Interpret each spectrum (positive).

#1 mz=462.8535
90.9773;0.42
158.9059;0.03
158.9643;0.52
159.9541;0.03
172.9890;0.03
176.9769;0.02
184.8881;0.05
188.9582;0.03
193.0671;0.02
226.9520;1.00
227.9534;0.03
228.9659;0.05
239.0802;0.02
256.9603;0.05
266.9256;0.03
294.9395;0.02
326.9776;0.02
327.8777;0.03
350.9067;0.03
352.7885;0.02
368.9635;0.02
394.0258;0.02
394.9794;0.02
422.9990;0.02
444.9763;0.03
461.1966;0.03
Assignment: Likely inorganic or metal-containing ion. Retention time: 579 s.

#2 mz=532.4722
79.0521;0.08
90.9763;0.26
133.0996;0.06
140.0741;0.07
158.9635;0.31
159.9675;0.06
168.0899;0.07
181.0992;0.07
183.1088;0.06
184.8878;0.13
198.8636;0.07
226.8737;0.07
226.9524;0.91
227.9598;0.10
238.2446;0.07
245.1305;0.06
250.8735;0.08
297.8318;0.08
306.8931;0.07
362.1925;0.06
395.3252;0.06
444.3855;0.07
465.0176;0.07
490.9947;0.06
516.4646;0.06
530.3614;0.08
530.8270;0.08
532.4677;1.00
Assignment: Composition C32H63NNaO3+; not identified further. Another ion of the same compound would help confirm this. Much of the strong signal is not assigned to this ion. Retention time: 552 s.

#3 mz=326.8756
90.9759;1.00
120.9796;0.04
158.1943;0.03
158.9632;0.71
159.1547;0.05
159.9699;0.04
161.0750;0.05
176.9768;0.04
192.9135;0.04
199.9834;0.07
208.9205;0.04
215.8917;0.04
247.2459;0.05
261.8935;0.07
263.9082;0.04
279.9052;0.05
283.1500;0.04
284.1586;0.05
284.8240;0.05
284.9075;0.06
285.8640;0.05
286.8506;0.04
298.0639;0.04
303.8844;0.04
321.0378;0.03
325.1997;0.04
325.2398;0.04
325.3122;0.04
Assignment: Likely inorganic or metal-containing ion. Retention time: 547 s.

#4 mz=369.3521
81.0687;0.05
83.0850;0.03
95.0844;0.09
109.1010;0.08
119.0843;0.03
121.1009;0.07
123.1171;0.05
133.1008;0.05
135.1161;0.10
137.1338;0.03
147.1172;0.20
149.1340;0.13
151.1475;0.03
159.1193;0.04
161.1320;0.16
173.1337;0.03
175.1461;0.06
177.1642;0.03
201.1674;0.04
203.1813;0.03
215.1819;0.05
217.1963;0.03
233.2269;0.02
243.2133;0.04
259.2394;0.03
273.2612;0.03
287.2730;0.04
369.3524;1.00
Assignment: [M+H-H2O]+ of C27H46O; best candidate, uncertain: Cholesterol, CC(C)CCCC(C)C1CCC2C3CC=C4CC(O)CCC4(C)C3CCC12C. Likely class: Steroids and steroid derivatives. Retention time: 569 s.
Candidates for C27H46O [M+H-H2O]+, with the chance of each: Cholesterol, CC(C)CCCC(C)C1CCC2C3CC=C4CC(O)CCC4(C)C3CCC12C 0.59 | other 0.41
Annotated peaks: 83.0850 C6H11+ | 95.0844 C7H11+ | 109.1010 C8H13+ | 121.1009 C9H13+ | 123.1171 C9H15+ | 133.1008 C10H13+ | 135.1161 C10H15+ | 147.1172 C11H15+ | 151.1475 C11H19+ | 161.1320 C12H17+ | 177.1642 C13H21+ | 233.2269 C17H29+ | 287.2730 C21H35+ (C6H10 lost) | 369.3524 C27H45+ (precursor)

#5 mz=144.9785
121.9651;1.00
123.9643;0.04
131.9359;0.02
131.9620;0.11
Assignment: Likely inorganic or metal-containing ion. Retention time: 540 s.

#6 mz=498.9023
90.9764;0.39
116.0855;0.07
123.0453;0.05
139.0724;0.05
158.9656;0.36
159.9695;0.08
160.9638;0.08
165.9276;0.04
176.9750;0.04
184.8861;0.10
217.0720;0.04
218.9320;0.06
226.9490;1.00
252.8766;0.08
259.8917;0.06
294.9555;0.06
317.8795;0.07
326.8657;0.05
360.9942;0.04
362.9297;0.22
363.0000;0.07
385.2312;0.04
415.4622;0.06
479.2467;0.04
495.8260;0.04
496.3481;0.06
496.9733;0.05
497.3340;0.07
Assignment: Likely inorganic or metal-containing ion. Retention time: 580 s.

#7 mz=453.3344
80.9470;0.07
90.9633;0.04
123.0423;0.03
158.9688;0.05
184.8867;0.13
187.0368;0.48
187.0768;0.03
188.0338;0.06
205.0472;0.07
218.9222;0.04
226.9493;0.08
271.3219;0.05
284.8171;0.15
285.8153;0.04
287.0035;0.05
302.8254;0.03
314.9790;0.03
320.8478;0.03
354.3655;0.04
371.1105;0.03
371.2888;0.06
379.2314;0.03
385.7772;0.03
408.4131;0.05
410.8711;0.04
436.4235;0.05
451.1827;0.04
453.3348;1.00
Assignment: Tentative composition C30H45O3+. A better scan would help confirm this. Retention time: 546 s.

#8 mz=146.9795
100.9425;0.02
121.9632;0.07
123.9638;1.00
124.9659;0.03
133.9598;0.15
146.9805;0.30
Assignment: Likely inorganic or metal-containing ion. Retention time: 571 s.

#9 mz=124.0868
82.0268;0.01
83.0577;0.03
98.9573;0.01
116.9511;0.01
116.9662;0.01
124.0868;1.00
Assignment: Tentative composition C6H10N3+. Retention time: 545 s.

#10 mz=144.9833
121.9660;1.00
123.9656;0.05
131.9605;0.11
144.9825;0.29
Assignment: Likely inorganic or metal-containing ion. Retention time: 550 s.

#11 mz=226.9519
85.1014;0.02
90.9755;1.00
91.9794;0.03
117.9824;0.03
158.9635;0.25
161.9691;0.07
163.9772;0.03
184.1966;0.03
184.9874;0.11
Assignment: Likely inorganic or metal-containing ion. Retention time: 556 s.

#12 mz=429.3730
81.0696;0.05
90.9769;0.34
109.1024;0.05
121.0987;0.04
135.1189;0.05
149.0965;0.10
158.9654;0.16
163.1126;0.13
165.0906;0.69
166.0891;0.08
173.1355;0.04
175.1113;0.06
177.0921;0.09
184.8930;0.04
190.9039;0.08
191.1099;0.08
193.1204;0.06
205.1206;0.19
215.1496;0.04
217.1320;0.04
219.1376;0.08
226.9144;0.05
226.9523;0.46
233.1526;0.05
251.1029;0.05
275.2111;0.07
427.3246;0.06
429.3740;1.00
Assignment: Composition C29H49O2+; not identified further. A better scan would help confirm this. Retention time: 545 s.

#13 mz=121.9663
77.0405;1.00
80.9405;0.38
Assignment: Likely inorganic or metal-containing ion. A better scan would help confirm this. Retention time: 539 s.

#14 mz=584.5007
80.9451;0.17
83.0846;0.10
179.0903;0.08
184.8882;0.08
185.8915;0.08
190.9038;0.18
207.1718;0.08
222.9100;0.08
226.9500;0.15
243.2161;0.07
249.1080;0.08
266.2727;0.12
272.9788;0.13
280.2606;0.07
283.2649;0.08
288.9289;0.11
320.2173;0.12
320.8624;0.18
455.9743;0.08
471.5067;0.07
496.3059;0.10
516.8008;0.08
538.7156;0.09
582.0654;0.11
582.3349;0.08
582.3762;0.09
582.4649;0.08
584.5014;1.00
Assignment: Composition C36H67NNaO3+; not identified further. Another ion of the same compound would help confirm this. Retention time: 560 s.

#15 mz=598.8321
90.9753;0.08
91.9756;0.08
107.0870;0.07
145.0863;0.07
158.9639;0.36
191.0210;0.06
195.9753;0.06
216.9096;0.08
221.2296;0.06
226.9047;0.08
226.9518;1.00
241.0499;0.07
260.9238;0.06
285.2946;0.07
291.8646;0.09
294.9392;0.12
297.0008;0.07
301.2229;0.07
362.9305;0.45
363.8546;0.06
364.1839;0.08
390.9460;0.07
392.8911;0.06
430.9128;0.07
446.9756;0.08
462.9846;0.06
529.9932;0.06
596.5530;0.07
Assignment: Likely inorganic or metal-containing ion. Retention time: 577 s.

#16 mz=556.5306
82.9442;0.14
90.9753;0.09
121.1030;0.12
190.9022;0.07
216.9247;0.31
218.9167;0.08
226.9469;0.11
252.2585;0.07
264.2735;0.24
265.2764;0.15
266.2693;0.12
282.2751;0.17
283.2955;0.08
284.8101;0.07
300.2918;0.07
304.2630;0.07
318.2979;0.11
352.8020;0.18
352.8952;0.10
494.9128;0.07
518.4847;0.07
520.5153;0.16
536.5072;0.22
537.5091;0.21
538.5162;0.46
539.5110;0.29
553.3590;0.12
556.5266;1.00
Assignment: Ion C34H70NO4+, likely [M+H]+ of C34H69NO4; structure open. Retention time: 563 s.

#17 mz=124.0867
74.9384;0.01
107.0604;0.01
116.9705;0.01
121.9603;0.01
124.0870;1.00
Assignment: Ion C6H10N3+, likely [M+H]+ of C6H9N3; structure open. Retention time: 576 s.

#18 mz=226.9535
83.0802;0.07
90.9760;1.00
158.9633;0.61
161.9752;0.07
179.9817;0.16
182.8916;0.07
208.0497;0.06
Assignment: Likely inorganic or metal-containing ion. Retention time: 535 s.

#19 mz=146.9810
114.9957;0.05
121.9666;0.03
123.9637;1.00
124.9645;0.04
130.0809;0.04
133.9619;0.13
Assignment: Likely inorganic or metal-containing ion. Retention time: 544 s.

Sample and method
Sample origin: Homo sapiens
Mass spectrometer: impact
Clinical group: healthy
Method: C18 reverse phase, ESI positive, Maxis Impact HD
Extract: ethanol-water (9:1)
Time: day 24
Material: feces
Data set: Malawi Legume Study
